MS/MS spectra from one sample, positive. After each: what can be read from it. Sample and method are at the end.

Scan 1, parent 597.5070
strong (>30%): 55.0544 [C4H7+] 67.0541 [C5H7+] 69.0698 [C5H9+] 81.0697 [C6H9+] 83.0853 [C6H11+] 95.0853 [C7H11+] 97.1010 [C7H13+] 109.1010 [C8H13+] 245.2259 [C18H29+] 263.2364 [C18H31O+] 281.2465 [C18H33O2+]
medium (5-30%): 57.0700 [C4H9+] 79.0540 [C6H7+] 93.0697 [C7H9+] 107.0854 [C8H11+] 111.1167 [C8H15+] 121.1009 [C9H13+] 133.1004 [C10H13+]
Assignment: Ion formula probably C36H69O6+. Confidence 0.80. RT 8.8 min.

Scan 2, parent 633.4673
strong (>30%): 337.2341 [C18H34NaO4+] 633.4688 [C36H66NaO7+ (precursor)]
medium (5-30%): 98.9840 141.0455 201.8715
Assignment: Ion formula probably C36H66NaO7+. Likely class: Fatty Acyls. Confidence 0.84. RT 8.7 min.

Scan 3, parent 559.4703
strong (>30%): 559.4706 [C36H63O4+ (precursor)]
medium (5-30%): 55.0544 [C4H7+] 67.0542 [C5H7+] 69.0697 [C5H9+] 79.0540 [C6H7+] 81.0696 [C6H9+] 83.0853 [C6H11+] 93.0696 [C7H9+] 95.0853 [C7H11+] 97.1009 [C7H13+] 105.0695 [C8H9+] 107.0852 [C8H11+] 109.1009 [C8H13+] 119.0853 [C9H11+] 121.1007 [C9H13+] 133.1007 [C10H13+] 135.1165 [C10H15+] 149.1326 [C11H17+]
Assignment: Ion formula probably C36H63O4+. A better scan would help confirm this. Confidence 0.73. RT 9.1 min.

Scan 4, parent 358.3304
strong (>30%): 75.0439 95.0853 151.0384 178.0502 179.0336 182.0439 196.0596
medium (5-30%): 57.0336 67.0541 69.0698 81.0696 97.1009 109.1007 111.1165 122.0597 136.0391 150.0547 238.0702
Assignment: Ion formula probably C21H44NO3+. RT 8.9 min.

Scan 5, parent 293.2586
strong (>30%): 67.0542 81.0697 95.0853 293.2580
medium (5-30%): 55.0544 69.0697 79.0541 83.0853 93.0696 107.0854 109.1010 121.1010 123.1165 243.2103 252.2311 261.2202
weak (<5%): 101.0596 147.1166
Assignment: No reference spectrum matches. Candidate ion formulas, none certain: C18H33N2O+ 0.41. Small ions: 147.1166 C11H15+, 123.1165 C9H15+, 121.1010 C9H13+, 109.1010 C8H13+, 107.0854 C8H11+, 95.0853 C7H11+, 93.0696 C7H9+, 83.0853 C6H11+, 81.0697 C6H9+, 79.0541 C6H7+, 69.0697 C5H9+, 67.0542 C5H7+, 55.0544 C4H7+. RT 7.8 min.

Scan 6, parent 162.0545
strong (>30%): 162.0545 [C9H8NO2+ (precursor)]
medium (5-30%): 73.0283 [C3H5O2+ loss of C6H3N] 116.0703
weak (<5%): 59.0559 66.9846 135.1051 144.0443 [C9H6NO+ loss of H2O]
Assignment: Ion C9H8NO2+, likely [M+H]+ of C9H7NO2; structure open. A better scan would help confirm this. Confidence 0.72. RT 9.3 min.

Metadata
Species: Mus musculus
Mass spectrometer: Q Exactive
Sample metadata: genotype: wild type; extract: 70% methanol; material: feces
Dataset: BAAT knockout mouse metabolome
Keywords: Mouse, bile acid, BAAT
Accession: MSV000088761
